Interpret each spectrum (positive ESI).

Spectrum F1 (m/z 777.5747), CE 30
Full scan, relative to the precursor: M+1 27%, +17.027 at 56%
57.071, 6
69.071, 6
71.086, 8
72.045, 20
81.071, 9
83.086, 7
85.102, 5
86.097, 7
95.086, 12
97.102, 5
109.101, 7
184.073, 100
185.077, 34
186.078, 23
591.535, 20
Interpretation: Small ions: 109.101 C8H13+, 97.102 C7H13+, 95.086 C7H11+, 86.097 C5H12N+, 85.102 C6H13+, 83.086 C6H11+, 81.071 C6H9+, 72.045 C3H6NO+, 71.086 C5H11+, 69.071 C5H9+. RT = 20.5 min

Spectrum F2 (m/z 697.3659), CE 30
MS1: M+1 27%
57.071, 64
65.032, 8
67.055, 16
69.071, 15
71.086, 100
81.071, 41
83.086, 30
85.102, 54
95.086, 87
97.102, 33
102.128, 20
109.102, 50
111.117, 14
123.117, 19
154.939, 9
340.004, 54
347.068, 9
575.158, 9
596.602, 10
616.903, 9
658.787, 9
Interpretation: Small ions: 123.117 C9H15+, 111.117 C8H15+, 109.102 C8H13+, 102.128 C6H16N+, 97.102 C7H13+, 95.086 C7H11+, 85.102 C6H13+, 83.086 C6H11+, 81.071 C6H9+, 71.086 C5H11+, 69.071 C5H9+, 67.055 C5H7+. RT = 20.8 min

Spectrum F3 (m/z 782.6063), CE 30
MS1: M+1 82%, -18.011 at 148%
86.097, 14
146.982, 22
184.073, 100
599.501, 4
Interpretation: Ion formula probably C45H85NO7P+. RT = 20.2 min.
Peak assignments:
m/z 86.097 C5H12N+
m/z 184.073 C5H15NO4P+
m/z 599.501 C39H67O4+

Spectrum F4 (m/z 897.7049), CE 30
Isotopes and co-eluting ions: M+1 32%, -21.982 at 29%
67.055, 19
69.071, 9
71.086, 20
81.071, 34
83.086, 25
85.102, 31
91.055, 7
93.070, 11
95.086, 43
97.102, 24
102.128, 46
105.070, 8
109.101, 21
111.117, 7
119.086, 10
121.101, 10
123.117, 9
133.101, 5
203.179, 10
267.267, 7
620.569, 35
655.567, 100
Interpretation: Ion formula probably C49H99N2NaO8P+. Another ion of the same compound would help confirm this. RT = 21.7 min.
Peak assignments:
m/z 67.055 C5H7+
m/z 69.071 C5H9+
m/z 71.086 C5H11+
m/z 81.071 C6H9+
m/z 83.086 C6H11+
m/z 85.102 C6H13+
m/z 91.055 C7H7+
m/z 93.070 C7H9+
m/z 95.086 C7H11+
m/z 97.102 C7H13+
m/z 102.128 C6H16N+
m/z 105.070 C8H9+
m/z 109.101 C8H13+
m/z 111.117 C8H15+
m/z 119.086 C9H11+
m/z 121.101 C9H13+
m/z 123.117 C9H15+
m/z 133.101 C10H13+
m/z 203.179 C15H23+

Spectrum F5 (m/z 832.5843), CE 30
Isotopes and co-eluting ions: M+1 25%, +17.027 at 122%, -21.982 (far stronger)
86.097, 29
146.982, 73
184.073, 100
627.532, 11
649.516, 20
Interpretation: Ion formula probably C46H84NNaO8P+. Class: Glycerophospholipids. RT = 19.1 min.
Peak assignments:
m/z 86.097 C5H12N+
m/z 146.982 C2H5NaO4P+
m/z 627.532 C39H72NaO4+

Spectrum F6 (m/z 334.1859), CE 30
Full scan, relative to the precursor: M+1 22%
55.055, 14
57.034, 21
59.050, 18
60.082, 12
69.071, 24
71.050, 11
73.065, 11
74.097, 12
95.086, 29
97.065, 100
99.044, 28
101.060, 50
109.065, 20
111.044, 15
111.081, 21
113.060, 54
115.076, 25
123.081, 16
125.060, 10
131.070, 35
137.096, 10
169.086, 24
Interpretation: Ion C15H28NO7+, likely [M+NH4]+ of C15H24O7; structure open. RT = 20.5 min.
Peak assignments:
m/z 55.055 C4H7+
m/z 57.034 C3H5O+
m/z 59.050 C3H7O+
m/z 69.071 C5H9+
m/z 71.050 C4H7O+
m/z 73.065 C4H9O+
m/z 95.086 C7H11+
m/z 97.065 C6H9O+
m/z 99.044 C5H7O2+
m/z 101.060 C5H9O2+
m/z 109.065 C7H9O+
m/z 111.044 C6H7O2+
m/z 111.081 C7H11O+
m/z 113.060 C6H9O2+
m/z 115.076 C6H11O2+
m/z 123.081 C8H11O+
m/z 125.060 C7H9O2+
m/z 131.070 C6H11O3+
m/z 137.096 C9H13O+
m/z 169.086 C9H13O3+

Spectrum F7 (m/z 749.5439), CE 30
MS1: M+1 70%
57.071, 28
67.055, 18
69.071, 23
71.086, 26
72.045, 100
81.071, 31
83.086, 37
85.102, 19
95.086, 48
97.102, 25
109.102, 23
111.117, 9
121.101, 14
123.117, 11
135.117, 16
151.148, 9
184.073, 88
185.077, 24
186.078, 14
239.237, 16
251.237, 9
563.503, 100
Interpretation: Small ions: 151.148 C11H19+, 135.117 C10H15+, 123.117 C9H15+, 121.101 C9H13+, 111.117 C8H15+, 109.102 C8H13+, 97.102 C7H13+, 95.086 C7H11+, 85.102 C6H13+, 83.086 C6H11+, 81.071 C6H9+, 72.045 C3H6NO+, 71.086 C5H11+, 69.071 C5H9+, 67.055 C5H7+. Ranked ion formulas (unconfirmed): C39H78N2O9P+ 0.26. RT = 18.8 min

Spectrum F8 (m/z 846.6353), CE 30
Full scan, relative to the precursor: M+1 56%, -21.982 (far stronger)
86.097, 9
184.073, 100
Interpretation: Ion C50H89NO7P+, likely [M+H]+ of C50H88NO7P; structure open. Class: Glycerophospholipids. This scan alone may not settle the call. RT = 21.9 min.
Peak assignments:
m/z 86.097 C5H12N+
m/z 184.073 C5H15NO4P+

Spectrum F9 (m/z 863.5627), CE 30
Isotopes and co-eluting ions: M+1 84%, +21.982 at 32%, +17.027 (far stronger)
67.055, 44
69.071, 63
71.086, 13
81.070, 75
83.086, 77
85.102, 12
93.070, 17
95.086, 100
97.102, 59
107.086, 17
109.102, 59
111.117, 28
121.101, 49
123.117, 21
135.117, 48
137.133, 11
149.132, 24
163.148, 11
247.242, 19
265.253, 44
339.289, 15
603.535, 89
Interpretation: Ion C45H84O13P+, likely [M+H]+ of C45H83O13P; structure open. Class: Glycerophospholipids. RT = 19.1 min.
Peak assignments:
m/z 67.055 C5H7+
m/z 69.071 C5H9+
m/z 71.086 C5H11+
m/z 81.070 C6H9+
m/z 83.086 C6H11+
m/z 85.102 C6H13+
m/z 93.070 C7H9+
m/z 95.086 C7H11+
m/z 97.102 C7H13+
m/z 107.086 C8H11+
m/z 109.102 C8H13+
m/z 111.117 C8H15+
m/z 121.101 C9H13+
m/z 123.117 C9H15+
m/z 135.117 C10H15+
m/z 137.133 C10H17+
m/z 149.132 C11H17+
m/z 163.148 C12H19+
m/z 247.242 C18H31+
m/z 265.253 C18H33O+
m/z 339.289 C21H39O3+
m/z 603.535 C39H71O4+

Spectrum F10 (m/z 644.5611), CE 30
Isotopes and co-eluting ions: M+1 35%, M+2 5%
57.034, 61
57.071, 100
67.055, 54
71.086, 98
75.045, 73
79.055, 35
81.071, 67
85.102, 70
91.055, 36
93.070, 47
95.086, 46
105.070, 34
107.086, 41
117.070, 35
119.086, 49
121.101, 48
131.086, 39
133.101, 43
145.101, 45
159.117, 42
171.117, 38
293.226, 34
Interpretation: Ion formula probably C41H74NO4+. RT = 21.6 min.
Peak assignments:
m/z 57.034 C3H5O+
m/z 57.071 C4H9+
m/z 67.055 C5H7+
m/z 71.086 C5H11+
m/z 75.045 C3H7O2+
m/z 79.055 C6H7+
m/z 81.071 C6H9+
m/z 85.102 C6H13+
m/z 91.055 C7H7+
m/z 93.070 C7H9+
m/z 95.086 C7H11+
m/z 105.070 C8H9+
m/z 107.086 C8H11+
m/z 117.070 C9H9+
m/z 119.086 C9H11+
m/z 121.101 C9H13+
m/z 131.086 C10H11+
m/z 133.101 C10H13+
m/z 145.101 C11H13+
m/z 159.117 C12H15+
m/z 171.117 C13H15+
m/z 293.226 C22H29+

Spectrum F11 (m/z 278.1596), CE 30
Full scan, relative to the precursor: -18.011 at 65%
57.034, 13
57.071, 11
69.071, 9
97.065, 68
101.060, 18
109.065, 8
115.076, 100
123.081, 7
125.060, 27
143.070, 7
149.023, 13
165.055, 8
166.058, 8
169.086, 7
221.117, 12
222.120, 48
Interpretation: Ion C12H24NO6+, likely [M+NH4]+ of C12H20O6; structure open. RT = 22.0 min.
Peak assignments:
m/z 57.034 C3H5O+
m/z 57.071 C4H9+
m/z 69.071 C5H9+
m/z 97.065 C6H9O+
m/z 101.060 C5H9O2+
m/z 109.065 C7H9O+
m/z 115.076 C6H11O2+
m/z 123.081 C8H11O+
m/z 125.060 C7H9O2+
m/z 143.070 C7H11O3+
m/z 149.023 C8H5O3+
m/z 165.055 C9H9O3+
m/z 169.086 C9H13O3+

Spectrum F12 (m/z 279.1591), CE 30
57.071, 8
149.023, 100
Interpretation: Ion C16H23O4+, likely [M+H]+ of C16H22O4; structure open. Class: Benzene and substituted derivatives. RT = 20.7 min.
Peak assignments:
m/z 57.071 C4H9+
m/z 149.023 C8H5O3+
Ranked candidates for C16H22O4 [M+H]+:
Dibutyl phthalate, CCCCOC(=O)c1ccccc1C(=O)OCCCC 0.30
Diisobutyl phthalate, CC(C)COC(=O)c1ccccc1C(=O)OCC(C)C 0.11
none of these 0.59

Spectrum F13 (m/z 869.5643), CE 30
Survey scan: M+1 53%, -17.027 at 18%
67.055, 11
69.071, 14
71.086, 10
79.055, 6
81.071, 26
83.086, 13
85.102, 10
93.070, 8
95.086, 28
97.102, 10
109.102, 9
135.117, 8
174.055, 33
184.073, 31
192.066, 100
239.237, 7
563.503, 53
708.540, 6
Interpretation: Small ions: 135.117 C10H15+, 109.102 C8H13+, 97.102 C7H13+, 95.086 C7H11+, 93.070 C7H9+, 85.102 C6H13+, 83.086 C6H11+, 81.071 C6H9+, 79.055 C6H7+, 71.086 C5H11+, 67.055 C5H7+. RT = 19.0 min

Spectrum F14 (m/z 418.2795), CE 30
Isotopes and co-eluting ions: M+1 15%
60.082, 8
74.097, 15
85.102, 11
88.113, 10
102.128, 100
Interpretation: Ranked ion formulas (unconfirmed): C21H40NO7+ 0.86. Assuming C21H40NO7+: main product ions: 102.128 C6H16N+, 88.113 C5H14N+, 85.102 C6H13+, 74.097 C4H12N+, 60.082 C3H10N+. RT = 21.5 min

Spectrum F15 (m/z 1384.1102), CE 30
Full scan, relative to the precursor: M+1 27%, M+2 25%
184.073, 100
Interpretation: Likely the lipid PC O-30:0 (C38H78NO7P, [2M+H]+). Another ion of the same compound would help confirm this. RT = 19.5 min.
Peak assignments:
m/z 184.073 C5H15NO4P+

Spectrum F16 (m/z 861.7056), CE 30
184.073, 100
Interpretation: Ion C48H98N2O8P+, likely [M+NH4]+ of C48H94NO8P; structure open. RT = 20.1 min.
Peak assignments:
m/z 184.073 C5H15NO4P+

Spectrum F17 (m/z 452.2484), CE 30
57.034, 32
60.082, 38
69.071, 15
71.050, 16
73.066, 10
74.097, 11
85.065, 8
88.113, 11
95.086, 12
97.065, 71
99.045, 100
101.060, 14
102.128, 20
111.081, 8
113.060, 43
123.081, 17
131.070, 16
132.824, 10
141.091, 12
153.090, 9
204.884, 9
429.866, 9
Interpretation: Ranked ion formulas (unconfirmed): C20H38NO10+ 0.53. Assuming C20H38NO10+: main product ions: 153.090 C9H13O2+, 141.091 C8H13O2+, 131.070 C6H11O3+, 123.081 C8H11O+, 113.060 C6H9O2+, 111.081 C7H11O+, 101.060 C5H9O2+, 99.045 C5H7O2+, 97.065 C6H9O+, 95.086 C7H11+, 85.065 C5H9O+, 73.066 C4H9O+, 71.050 C4H7O+, 69.071 C5H9+, 57.034 C3H5O+. RT = 21.0 min

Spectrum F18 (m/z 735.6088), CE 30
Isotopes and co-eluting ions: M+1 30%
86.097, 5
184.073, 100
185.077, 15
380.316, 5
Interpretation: Likely the lipid PC O-33:0 (C41H84NO7P, [M+H]+). The selected precursor is its M+1 isotope peak. RT = 21.6 min

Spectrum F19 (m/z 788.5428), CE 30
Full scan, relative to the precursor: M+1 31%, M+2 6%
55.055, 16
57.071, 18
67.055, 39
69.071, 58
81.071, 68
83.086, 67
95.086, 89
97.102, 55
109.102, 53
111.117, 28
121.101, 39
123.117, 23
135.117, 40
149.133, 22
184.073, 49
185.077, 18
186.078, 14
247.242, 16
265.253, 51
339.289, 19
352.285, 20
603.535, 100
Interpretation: Ion formula probably C40H80NNaO10P+. Another ion of the same compound would help confirm this. RT = 19.2 min.
Peak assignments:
m/z 55.055 C4H7+
m/z 57.071 C4H9+
m/z 67.055 C5H7+
m/z 69.071 C5H9+
m/z 81.071 C6H9+
m/z 83.086 C6H11+
m/z 95.086 C7H11+
m/z 97.102 C7H13+
m/z 109.102 C8H13+
m/z 111.117 C8H15+
m/z 121.101 C9H13+
m/z 123.117 C9H15+
m/z 135.117 C10H15+
m/z 149.133 C11H17+
m/z 247.242 C18H31+
m/z 265.253 C18H33O+
m/z 339.289 C21H39O3+
m/z 352.285 C21H38NO3+

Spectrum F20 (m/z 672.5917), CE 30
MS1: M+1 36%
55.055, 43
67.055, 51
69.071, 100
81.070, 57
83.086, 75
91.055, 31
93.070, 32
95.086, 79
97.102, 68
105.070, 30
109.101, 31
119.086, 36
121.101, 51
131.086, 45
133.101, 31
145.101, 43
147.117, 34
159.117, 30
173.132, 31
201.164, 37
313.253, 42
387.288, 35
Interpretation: Ion formula probably C43H78NO4+. RT = 22.1 min.
Peak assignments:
m/z 55.055 C4H7+
m/z 67.055 C5H7+
m/z 69.071 C5H9+
m/z 81.070 C6H9+
m/z 83.086 C6H11+
m/z 91.055 C7H7+
m/z 93.070 C7H9+
m/z 95.086 C7H11+
m/z 97.102 C7H13+
m/z 105.070 C8H9+
m/z 109.101 C8H13+
m/z 119.086 C9H11+
m/z 121.101 C9H13+
m/z 131.086 C10H11+
m/z 133.101 C10H13+
m/z 145.101 C11H13+
m/z 147.117 C11H15+
m/z 159.117 C12H15+
m/z 173.132 C13H17+
m/z 201.164 C15H21+
m/z 313.253 C22H33O+
m/z 387.288 C25H39O3+

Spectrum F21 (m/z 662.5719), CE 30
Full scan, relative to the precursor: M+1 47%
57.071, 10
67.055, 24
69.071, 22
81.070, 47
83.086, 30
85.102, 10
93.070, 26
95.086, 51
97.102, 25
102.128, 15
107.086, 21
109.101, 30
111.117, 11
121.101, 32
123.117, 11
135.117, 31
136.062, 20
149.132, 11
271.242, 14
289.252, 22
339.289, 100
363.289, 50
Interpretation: The ion is C41H76NO5+. Class: Glycerolipids. This scan alone may not settle the call. RT = 21.5 min.
Peak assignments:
m/z 57.071 C4H9+
m/z 67.055 C5H7+
m/z 69.071 C5H9+
m/z 81.070 C6H9+
m/z 83.086 C6H11+
m/z 85.102 C6H13+
m/z 93.070 C7H9+
m/z 95.086 C7H11+
m/z 97.102 C7H13+
m/z 107.086 C8H11+
m/z 109.101 C8H13+
m/z 111.117 C8H15+
m/z 121.101 C9H13+
m/z 123.117 C9H15+
m/z 135.117 C10H15+
m/z 149.132 C11H17+
m/z 271.242 C20H31+
m/z 289.252 C20H33O+
m/z 339.289 C21H39O3+
m/z 363.289 C23H39O3+

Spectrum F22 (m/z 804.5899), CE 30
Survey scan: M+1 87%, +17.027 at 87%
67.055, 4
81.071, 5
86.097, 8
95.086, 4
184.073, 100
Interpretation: Ion formula probably C47H83NO7P+. RT = 19.1 min.
Peak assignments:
m/z 67.055 C5H7+
m/z 81.071 C6H9+
m/z 86.097 C5H12N+
m/z 95.086 C7H11+
m/z 184.073 C5H15NO4P+

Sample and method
Species: Homo sapiens
Instrument: Thermo Q Exactive Orbitrap
Extract: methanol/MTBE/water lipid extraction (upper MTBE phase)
Material: pancreatic cancer cells
Strain: MiaPaCa-2
Sample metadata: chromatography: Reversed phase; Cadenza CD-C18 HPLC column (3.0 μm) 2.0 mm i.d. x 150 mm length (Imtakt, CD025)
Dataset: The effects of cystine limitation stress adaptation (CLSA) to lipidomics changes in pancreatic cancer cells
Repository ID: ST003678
